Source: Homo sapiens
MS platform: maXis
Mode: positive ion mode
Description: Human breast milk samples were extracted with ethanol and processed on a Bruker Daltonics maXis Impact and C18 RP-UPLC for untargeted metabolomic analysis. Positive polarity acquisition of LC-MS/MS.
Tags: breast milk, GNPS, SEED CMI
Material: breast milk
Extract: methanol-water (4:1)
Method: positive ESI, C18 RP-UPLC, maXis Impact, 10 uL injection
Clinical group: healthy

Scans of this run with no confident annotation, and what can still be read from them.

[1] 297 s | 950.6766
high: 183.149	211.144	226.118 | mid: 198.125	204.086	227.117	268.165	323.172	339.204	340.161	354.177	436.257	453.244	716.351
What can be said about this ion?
Not annotated.

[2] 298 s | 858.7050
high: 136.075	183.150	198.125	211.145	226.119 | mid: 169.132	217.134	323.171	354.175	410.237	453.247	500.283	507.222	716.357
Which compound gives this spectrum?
Unknown.

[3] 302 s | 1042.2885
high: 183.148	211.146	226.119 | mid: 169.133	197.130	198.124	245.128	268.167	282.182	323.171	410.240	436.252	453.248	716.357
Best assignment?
No annotation.

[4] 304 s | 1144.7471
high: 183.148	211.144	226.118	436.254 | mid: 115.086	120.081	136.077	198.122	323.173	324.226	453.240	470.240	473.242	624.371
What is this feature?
Small ions: 120.081 C8H10N+, 115.086 C5H11N2O+. Possible markers: 120.081 (phenylalanine immonium).

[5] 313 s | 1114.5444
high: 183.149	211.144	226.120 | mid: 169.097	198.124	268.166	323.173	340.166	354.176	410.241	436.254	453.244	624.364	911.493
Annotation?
No confident match or formula.

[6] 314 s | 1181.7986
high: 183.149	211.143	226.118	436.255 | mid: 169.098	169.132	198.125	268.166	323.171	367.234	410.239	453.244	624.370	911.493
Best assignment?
Best ion formula, uncertain: C56H105N14O13+. Another ion of the same compound would help confirm this. (p = 0.67)

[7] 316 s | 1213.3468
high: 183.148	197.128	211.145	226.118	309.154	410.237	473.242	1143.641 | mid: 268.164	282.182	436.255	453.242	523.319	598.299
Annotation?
Unknown.

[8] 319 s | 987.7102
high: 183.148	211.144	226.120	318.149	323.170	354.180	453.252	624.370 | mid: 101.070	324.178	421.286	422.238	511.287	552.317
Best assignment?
Small ions: 101.070 C4H9N2O+.

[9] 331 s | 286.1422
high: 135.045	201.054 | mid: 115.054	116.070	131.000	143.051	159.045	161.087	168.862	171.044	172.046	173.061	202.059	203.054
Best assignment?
The ion is C17H20NO3+. This scan alone may not settle the call.

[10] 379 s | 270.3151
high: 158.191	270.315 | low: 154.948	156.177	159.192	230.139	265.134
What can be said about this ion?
Best ion formula, uncertain: C18H40N+. May be an in-source fragment. (p = 0.83)

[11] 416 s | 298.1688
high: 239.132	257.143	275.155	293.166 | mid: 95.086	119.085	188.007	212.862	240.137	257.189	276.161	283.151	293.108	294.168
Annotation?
Small ions: 119.085 C9H11+, 95.086 C7H11+.

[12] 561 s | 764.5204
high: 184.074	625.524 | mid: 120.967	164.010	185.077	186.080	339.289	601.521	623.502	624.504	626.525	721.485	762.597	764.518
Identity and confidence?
Best ion formula, uncertain: C43H75NO8P+. Class: Glycerophospholipids. (p = 0.90)
